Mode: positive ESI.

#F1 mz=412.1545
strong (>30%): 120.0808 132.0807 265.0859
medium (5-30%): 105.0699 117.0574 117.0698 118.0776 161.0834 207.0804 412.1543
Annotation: The ion is C26H22NO4+. Class: Neoflavonoids. RT 8.7 min.
Possible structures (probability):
- Cc1c(OCC(=O)NCC(O)c2ccccc2)ccc2c(-c3ccccc3)cc(=O)oc12 as [M+H-H2O]+, p=0.30
- Cc1c(OCC(=O)N2CCc3ccccc32)ccc2c(-c3ccccc3)cc(=O)oc12 as [M+H]+ (in silico), p=0.07
- other, p=0.63
Peak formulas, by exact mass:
- 412.1543 precursor
- 265.0859 C17H13O3+
- 207.0804 C15H11O+
- 161.0834 C10H11NO+•
- 132.0807 C9H10N+
- 120.0808 C8H10N+
- 118.0776 C9H10+•
- 117.0698 C9H9+
- 105.0699 C8H9+

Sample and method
MS platform: Q Exactive
Preparation in this study: Natural product library mixture, with and without UV exposure, analysed by LC-MS on a Q Exactive.
Study design: A mixture of natural products from an NIH library was exposed to UV light and compared with the unexposed mixture. Acetonitrile solvent blanks were run alongside. The aim is to track photochemical transformation of the compounds.
Run details: treatment: no UV (control); material: natural products mixture
Title: NIH Natural products mixture exposed to UV light
